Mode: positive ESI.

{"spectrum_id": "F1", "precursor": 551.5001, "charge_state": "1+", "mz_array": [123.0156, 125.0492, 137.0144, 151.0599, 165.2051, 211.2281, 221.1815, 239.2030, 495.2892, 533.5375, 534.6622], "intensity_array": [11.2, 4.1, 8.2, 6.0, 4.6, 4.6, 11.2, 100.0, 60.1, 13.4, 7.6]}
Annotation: Ion formula probably C35H67O4+. A better scan would help confirm this. Retention 4339 s.

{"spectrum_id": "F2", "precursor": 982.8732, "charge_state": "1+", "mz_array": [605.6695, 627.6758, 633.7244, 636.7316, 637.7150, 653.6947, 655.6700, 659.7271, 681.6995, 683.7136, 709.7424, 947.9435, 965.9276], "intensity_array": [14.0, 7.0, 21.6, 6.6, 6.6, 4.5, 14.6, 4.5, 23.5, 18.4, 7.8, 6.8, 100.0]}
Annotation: Ion formula probably C63H116NO6+. Much of the strong signal is not assigned to this ion. Retention 4341 s.

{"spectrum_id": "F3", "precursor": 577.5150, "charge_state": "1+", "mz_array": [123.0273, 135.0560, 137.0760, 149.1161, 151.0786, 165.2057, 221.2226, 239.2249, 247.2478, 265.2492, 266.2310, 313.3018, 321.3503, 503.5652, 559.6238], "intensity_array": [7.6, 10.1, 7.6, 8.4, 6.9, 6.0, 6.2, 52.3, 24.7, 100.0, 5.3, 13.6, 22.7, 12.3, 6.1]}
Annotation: Ion formula probably C37H69O4+. A better scan would help confirm this. Retention 4343 s.

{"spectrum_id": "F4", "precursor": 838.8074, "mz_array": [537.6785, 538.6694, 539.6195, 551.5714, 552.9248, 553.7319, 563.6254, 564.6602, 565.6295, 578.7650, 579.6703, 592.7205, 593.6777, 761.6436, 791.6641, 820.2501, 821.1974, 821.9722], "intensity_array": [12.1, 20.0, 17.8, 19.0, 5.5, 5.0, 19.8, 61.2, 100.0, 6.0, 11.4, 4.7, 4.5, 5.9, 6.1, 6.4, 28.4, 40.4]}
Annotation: Ion formula probably C53H106NO5+. What was isolated is the M+2 isotope of that ion. Retention 4343 s.

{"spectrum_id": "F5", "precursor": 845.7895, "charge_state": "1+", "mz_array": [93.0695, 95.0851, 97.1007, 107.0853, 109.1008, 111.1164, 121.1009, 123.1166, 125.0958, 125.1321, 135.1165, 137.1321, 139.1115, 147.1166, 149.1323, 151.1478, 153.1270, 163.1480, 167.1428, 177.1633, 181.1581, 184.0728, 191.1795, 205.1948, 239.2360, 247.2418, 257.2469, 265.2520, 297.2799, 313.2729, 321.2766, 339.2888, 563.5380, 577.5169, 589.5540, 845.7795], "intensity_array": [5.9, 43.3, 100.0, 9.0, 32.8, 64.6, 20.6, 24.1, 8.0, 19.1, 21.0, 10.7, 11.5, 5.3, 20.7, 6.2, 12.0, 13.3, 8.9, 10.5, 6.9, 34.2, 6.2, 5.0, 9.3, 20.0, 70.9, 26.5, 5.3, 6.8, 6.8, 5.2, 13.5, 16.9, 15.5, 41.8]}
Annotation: Fragments with one fitting formula: 167.1428 C11H19O+, 163.1480 C12H19+, 153.1270 C10H17O+, 151.1478 C11H19+, 149.1323 C11H17+, 147.1166 C11H15+, 139.1115 C9H15O+, 137.1321 C10H17+, 135.1165 C10H15+, 125.1321 C9H17+, 125.0958 C8H13O+, 123.1166 C9H15+, 121.1009 C9H13+, 111.1164 C8H15+, 109.1008 C8H13+, 107.0853 C8H11+, 97.1007 C7H13+, 95.0851 C7H11+, 93.0695 C7H9+. Retention 4348 s.

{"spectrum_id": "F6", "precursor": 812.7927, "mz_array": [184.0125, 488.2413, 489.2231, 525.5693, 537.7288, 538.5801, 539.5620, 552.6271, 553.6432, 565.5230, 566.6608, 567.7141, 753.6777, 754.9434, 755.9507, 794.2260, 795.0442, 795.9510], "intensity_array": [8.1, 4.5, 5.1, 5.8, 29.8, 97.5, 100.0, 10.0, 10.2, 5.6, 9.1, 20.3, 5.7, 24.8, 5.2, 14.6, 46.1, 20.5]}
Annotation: Ion formula probably C51H104NO5+. What was isolated is the M+2 isotope of that ion. Retention 4350 s.

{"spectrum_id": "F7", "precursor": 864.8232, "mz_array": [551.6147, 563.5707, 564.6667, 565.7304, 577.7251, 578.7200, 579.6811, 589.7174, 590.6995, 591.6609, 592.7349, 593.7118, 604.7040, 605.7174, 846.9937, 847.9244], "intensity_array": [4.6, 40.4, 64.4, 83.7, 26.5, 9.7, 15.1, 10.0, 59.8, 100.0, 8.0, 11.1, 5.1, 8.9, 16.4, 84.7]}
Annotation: Ion formula probably C55H108NO5+. What was isolated is the M+2 isotope of that ion. Retention 4352 s.

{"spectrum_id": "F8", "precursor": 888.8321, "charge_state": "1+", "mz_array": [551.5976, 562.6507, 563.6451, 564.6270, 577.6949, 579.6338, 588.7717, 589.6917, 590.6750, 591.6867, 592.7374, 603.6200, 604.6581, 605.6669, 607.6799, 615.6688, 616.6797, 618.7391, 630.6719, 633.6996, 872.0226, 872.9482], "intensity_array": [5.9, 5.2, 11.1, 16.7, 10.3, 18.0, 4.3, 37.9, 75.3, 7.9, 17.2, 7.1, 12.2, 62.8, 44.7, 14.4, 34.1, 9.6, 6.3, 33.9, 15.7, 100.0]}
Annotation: Ion formula probably C57H110NO5+. A better scan would help confirm this. Retention 4353 s.

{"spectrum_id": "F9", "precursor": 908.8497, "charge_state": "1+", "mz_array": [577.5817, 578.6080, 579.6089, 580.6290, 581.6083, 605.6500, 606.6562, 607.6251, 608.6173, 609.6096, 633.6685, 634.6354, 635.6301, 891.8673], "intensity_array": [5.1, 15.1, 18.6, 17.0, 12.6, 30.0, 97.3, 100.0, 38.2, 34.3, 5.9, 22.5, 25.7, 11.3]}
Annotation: Ion formula probably C57H112NO6+. What was isolated is the M+2 isotope of that ion. Estimated probability 0.86. Retention 4355 s.

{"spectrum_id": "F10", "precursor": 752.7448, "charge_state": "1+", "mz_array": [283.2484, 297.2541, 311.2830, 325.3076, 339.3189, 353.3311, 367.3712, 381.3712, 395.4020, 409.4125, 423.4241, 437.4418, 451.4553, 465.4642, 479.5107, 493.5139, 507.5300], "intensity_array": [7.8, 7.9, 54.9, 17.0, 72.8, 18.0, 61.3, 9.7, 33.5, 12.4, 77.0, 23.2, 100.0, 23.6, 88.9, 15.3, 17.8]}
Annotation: Ion formula probably C48H98NO4+. Retention 4355 s.

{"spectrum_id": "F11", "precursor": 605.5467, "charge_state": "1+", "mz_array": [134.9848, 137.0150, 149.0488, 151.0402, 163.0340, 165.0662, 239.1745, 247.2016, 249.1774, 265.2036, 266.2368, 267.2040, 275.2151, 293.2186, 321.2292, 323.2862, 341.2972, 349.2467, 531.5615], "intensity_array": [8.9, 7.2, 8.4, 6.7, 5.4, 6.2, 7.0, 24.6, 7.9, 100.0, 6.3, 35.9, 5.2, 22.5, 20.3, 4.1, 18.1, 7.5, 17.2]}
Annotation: Ion formula C39H73O4+; adduct and structure open. A better scan would help confirm this. Retention 4356 s.

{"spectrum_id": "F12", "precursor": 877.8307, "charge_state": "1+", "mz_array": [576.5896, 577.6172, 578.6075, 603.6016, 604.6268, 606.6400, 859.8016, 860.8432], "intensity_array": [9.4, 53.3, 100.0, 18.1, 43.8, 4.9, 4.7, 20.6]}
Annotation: Ion formula probably C55H109N2O5+. This ion alone may not settle the call. Estimated probability 0.55. Retention 4357 s.

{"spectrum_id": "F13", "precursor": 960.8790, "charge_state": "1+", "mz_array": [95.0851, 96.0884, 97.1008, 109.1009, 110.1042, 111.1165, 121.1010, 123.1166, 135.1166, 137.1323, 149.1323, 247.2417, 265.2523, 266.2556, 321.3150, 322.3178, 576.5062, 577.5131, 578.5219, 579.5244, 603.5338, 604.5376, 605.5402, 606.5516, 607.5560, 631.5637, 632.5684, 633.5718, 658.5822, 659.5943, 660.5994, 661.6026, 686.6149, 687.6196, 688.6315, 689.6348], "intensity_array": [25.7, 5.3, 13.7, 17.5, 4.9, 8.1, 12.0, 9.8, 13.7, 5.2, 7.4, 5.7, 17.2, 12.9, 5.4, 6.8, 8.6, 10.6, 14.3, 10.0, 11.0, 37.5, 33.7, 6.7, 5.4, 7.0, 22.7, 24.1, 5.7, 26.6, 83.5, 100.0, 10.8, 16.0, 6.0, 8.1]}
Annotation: Ion formula C61H116NO6+; adduct and structure open. What was isolated is the M+2 isotope of that ion. Retention 4357 s.

{"spectrum_id": "F14", "precursor": 911.7978, "mz_array": [599.5752, 601.6033, 605.6434, 607.6652, 608.6750, 609.6622, 610.6631, 627.6295, 628.6063, 629.6070, 655.6284], "intensity_array": [20.6, 10.6, 10.1, 8.6, 8.0, 7.4, 5.0, 100.0, 8.5, 36.6, 26.5], "assignment": ["", "", "", "", "", "", "", "C40H83O4+", "", "C39H81O5+", ""]}
Annotation: Ion C57H108NaO6+, likely [M+Na]+ of C57H108O6; structure open. Class: Glycerolipids. A better scan would help confirm this. Estimated probability 0.81. Retention 4360 s.

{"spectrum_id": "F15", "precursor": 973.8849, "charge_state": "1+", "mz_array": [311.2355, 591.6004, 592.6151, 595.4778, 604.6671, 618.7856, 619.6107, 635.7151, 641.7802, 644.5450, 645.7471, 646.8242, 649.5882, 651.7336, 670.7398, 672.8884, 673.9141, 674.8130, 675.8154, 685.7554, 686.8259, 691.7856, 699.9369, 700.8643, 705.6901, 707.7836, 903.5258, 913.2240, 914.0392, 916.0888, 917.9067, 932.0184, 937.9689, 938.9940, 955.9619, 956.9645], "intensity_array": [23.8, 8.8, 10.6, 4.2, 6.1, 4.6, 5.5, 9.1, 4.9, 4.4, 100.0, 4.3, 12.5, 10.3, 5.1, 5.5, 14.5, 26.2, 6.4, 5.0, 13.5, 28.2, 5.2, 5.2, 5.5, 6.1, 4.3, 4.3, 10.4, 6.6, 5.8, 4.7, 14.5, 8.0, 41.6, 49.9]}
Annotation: Ion formula probably C61H117N2O6+. This ion alone may not settle the call. Retention 4361 s.

{"spectrum_id": "F16", "precursor": 984.8879, "charge_state": "1+", "mz_array": [601.6661, 603.6872, 629.7169, 631.7109, 657.7245, 659.7316, 683.8089, 685.7460, 687.7448, 711.7462, 713.7945, 949.9615, 967.9436], "intensity_array": [22.7, 41.4, 8.5, 10.2, 13.7, 7.3, 7.6, 100.0, 18.6, 6.5, 4.6, 9.2, 72.4], "assignment": ["C43H85+", "", "", "C45H91+", "C47H93+", "", "", "", "", "", "", "", ""]}
Annotation: Ion formula probably C63H118NO6+. Estimated probability 0.79. Retention 4362 s.

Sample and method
Species: Homo sapiens
Instrument: LTQ Orbitrap Velos
Run details: method: lipidomics, positive mode; material: Calu-3 2B4 cells; treatment: mock infection; time: 3 hours
Data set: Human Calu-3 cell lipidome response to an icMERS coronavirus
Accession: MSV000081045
